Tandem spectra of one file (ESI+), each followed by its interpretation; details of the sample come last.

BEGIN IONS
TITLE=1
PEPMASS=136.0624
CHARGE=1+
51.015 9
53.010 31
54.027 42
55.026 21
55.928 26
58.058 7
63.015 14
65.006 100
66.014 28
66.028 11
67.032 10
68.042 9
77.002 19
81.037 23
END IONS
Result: Ion formula probably C5H6N5+. A better scan would help confirm this. Much of the strong signal is not assigned to this ion. Observed at 30 s.

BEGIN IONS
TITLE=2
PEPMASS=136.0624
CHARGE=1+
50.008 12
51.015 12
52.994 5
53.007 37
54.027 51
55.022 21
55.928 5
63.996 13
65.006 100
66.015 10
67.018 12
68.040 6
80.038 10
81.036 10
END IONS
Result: Ion formula probably C5H6N5+. A better scan would help confirm this. Much of the strong signal is not assigned to this ion. Observed at 21 s.

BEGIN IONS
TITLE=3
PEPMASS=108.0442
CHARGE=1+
50.014 86
51.023 12 C4H3+
52.019 11
53.001 2
53.037 17 C4H5+
53.936 15
53.996 43 C2NO+
55.933 36
63.025 17
64.017 19 C4H2N+
66.031 23
67.040 24
75.010 100
END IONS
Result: Likely formula C6H5NO ([M+H]+, ion C6H6NO+). A better scan would help confirm this. Observed at 24 s.
Structure candidates for C6H5NO [M+H]+, most likely first: 5-methylidenepyridin-2-one, C=C1C=CC(=O)N=C1, p=8%; 3-methylidenepyridin-2-one, C=C1C=CC=NC1=O, p=4%; 1,4-benzoquinone imine, N=C1C=CC(=O)C=C1, p=3%; none of these, p=85%

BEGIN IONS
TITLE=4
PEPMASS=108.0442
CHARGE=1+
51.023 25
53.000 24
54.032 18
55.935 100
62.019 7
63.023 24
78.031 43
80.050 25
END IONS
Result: Likely formula C6H5NO ([M+H]+, ion C6H6NO+). Observed at 24 s.

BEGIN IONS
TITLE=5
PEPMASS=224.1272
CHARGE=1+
51.023 60 C4H3+
51.938 7
58.062 9
63.021 13 C5H3+
65.037 10 C5H5+
66.041 7
77.038 100 C6H5+
78.038 14
78.047 13
91.052 57
92.062 7
98.934 4
101.038 13 C8H5+
152.056 20
END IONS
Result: The ion is C12H18NO3+. A better scan would help confirm this. Observed at 4 s.

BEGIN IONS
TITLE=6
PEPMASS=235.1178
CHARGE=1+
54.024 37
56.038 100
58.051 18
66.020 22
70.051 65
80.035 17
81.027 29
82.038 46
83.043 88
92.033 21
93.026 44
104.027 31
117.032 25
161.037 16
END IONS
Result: The ion is C11H15N4O2+. A better scan would help confirm this. Much of the strong signal is not assigned to this ion. Observed at 28 s.

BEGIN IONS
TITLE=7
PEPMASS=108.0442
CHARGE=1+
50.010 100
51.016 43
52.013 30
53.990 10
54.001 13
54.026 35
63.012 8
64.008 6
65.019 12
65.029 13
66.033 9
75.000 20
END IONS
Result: The ion is C6H6NO+. A better scan would help confirm this. Much of the strong signal is not assigned to this ion. Observed at 21 s.

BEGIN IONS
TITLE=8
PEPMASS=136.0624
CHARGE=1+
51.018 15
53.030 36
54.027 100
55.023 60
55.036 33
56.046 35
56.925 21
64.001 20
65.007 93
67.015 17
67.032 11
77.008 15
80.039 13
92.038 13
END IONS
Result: Ion formula probably C5H6N5+. A better scan would help confirm this. Much of the strong signal is not assigned to this ion. Observed at 31 s.

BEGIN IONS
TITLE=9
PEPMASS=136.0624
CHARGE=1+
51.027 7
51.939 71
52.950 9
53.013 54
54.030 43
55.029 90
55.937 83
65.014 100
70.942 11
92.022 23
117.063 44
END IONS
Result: The ion is C5H6N5+. Much of the strong signal is not assigned to this ion. Observed at 24 s.

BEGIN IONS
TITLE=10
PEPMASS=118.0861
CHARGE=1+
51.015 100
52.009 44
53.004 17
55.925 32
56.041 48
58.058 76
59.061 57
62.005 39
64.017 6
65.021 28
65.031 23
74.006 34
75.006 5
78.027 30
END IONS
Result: Ion formula probably C5H12NO2+. Much of the strong signal is not assigned to this ion. Observed at 20 s.

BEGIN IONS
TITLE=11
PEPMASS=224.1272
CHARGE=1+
50.016 6
51.022 100 C4H3+
51.939 15
65.037 36
68.940 4
75.020 5
76.028 9
77.038 50 C6H5+
78.038 11
91.054 32 C7H7+
92.055 3
END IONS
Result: The ion is C12H18NO3+. A better scan would help confirm this. Observed at 16 s.

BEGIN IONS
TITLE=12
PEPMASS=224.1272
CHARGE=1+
51.023 100 C4H3+
60.987 7
65.039 56 C5H5+
72.937 4
77.039 80 C6H5+
78.040 11
91.055 43 C7H7+
95.011 3
103.050 6
END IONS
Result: The ion is C12H18NO3+. A better scan would help confirm this. Observed at 8 s.

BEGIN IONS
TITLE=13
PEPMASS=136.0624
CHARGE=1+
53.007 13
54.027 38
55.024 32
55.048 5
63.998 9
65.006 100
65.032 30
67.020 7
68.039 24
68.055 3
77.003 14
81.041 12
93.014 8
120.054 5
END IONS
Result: Ion formula probably C5H6N5+. A better scan would help confirm this. Much of the strong signal is not assigned to this ion. Observed at 31 s.

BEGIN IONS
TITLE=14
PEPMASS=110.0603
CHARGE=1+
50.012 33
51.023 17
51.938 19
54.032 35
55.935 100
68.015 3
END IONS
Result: The ion is C6H8NO+. A better scan would help confirm this. Much of the strong signal is not assigned to this ion. Observed at 24 s.

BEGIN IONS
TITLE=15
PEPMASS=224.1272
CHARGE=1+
51.023 66 C4H3+
51.940 33
52.028 2
58.065 42 C3H8N+
65.039 36 C5H5+
66.044 8
77.038 100 C6H5+
78.045 7
91.055 41 C7H7+
92.059 21
129.051 3
END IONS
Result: The ion is C12H18NO3+. A better scan would help confirm this. Observed at 11 s.

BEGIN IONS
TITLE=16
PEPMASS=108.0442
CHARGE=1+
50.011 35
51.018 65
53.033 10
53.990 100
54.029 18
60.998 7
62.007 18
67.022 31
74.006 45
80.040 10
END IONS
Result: The ion is C6H6NO+. A better scan would help confirm this. Much of the strong signal is not assigned to this ion. Observed at 22 s.

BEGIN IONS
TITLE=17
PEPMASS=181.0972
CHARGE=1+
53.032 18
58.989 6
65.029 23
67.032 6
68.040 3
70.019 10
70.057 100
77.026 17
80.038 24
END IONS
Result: Ion formula probably C9H13N2O2+. A better scan would help confirm this. Much of the strong signal is not assigned to this ion. Observed at 34 s.

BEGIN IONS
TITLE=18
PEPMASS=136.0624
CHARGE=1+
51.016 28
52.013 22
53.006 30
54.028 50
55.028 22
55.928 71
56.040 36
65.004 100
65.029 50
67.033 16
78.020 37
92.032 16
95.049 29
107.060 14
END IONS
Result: Ion formula probably C5H6N5+. A better scan would help confirm this. Much of the strong signal is not assigned to this ion. Observed at 33 s.

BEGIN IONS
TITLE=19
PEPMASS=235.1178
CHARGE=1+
54.025 20
55.045 24
56.041 100
58.985 18
65.027 30
66.024 58
67.028 33 C3H3N2+
70.053 85
76.005 32
81.032 43
82.039 47 C3H4N3+
83.047 74
91.026 15
132.042 22
END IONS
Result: The ion is C11H15N4O2+. A better scan would help confirm this. Observed at 29 s.

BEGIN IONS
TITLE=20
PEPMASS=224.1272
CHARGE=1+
51.024 35 C4H3+
53.036 6
60.078 5
63.022 10 C5H3+
65.038 37 C5H5+
67.040 16
67.057 6
72.939 14
77.039 100 C6H5+
78.045 12
90.044 11
91.053 34 C7H7+
102.047 12
END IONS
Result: The ion is C12H18NO3+. A better scan would help confirm this. Observed at 12 s.

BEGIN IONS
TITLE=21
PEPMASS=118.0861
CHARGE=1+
50.014 5
52.017 31 C3H2N+
53.013 10
55.935 8
56.964 17
58.065 100 C3H8N+
61.950 7
65.027 11
69.042 14
END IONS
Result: Ion formula probably C5H12NO2+. Class: Carboxylic acids and derivatives. Observed at 25 s.

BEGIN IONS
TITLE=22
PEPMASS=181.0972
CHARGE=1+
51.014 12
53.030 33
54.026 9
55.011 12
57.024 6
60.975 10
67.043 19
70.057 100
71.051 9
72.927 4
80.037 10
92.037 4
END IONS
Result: Ion formula probably C9H13N2O2+. Much of the strong signal is not assigned to this ion. Observed at 33 s.

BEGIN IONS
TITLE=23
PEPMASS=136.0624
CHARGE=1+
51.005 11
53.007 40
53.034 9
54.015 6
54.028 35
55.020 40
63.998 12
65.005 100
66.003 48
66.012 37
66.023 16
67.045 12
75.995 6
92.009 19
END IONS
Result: Ion formula probably C5H6N5+. A better scan would help confirm this. Much of the strong signal is not assigned to this ion. Observed at 31 s.

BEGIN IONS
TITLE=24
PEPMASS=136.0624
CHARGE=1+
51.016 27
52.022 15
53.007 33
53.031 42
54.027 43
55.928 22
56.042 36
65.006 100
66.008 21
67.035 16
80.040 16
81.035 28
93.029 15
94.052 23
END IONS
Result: Ion formula probably C5H6N5+. A better scan would help confirm this. Much of the strong signal is not assigned to this ion. Observed at 32 s.

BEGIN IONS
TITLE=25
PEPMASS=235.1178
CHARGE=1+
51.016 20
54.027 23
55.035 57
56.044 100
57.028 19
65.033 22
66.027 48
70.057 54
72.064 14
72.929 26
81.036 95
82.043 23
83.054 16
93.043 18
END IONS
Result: The ion is C11H15N4O2+. A better scan would help confirm this. Much of the strong signal is not assigned to this ion. Observed at 22 s.

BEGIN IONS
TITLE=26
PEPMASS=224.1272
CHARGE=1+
51.023 45 C4H3+
51.941 12
52.029 19
53.035 8
55.056 5
65.040 100
77.038 85 C6H5+
92.055 7
101.042 7
102.046 33
103.055 5 C8H7+
119.048 29 C8H7O+
END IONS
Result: Ion formula probably C12H18NO3+. Observed at 13 s.

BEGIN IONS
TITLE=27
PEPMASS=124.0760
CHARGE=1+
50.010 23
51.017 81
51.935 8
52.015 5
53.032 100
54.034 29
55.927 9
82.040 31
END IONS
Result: The ion is C7H10NO+. Much of the strong signal is not assigned to this ion. Observed at 30 s.

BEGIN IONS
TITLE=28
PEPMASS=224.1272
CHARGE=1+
51.024 71 C4H3+
53.038 10 C4H5+
56.965 27
58.959 17
65.037 100 C5H5+
66.041 11
77.039 94 C6H5+
78.038 31
89.035 4
91.054 58 C7H7+
95.917 10
135.903 29
END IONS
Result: The ion is C12H18NO3+. A better scan would help confirm this. Observed at 17 s.

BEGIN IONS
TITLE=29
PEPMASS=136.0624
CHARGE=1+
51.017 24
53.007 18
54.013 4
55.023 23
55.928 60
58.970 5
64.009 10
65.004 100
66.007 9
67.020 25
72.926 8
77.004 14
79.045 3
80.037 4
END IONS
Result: Ion formula probably C5H6N5+. A better scan would help confirm this. Much of the strong signal is not assigned to this ion. Observed at 23 s.

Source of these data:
Source: Antarctic bacteria
MS platform: Agilent QTOF
Preparation in this study: In situ ethyl acetate extraction of 7-day cultures at 15 °C, dried, resuspended in methanol; 1 µL on Zorbax C8 RRHD column, water/acetonitrile gradient, Agilent QTOF MS/MS at 20 eV.
Sample: medium: M2
Data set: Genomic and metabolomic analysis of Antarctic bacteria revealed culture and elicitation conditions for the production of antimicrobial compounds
Tags: Metabolome, Antarctic, Bacteria
Repository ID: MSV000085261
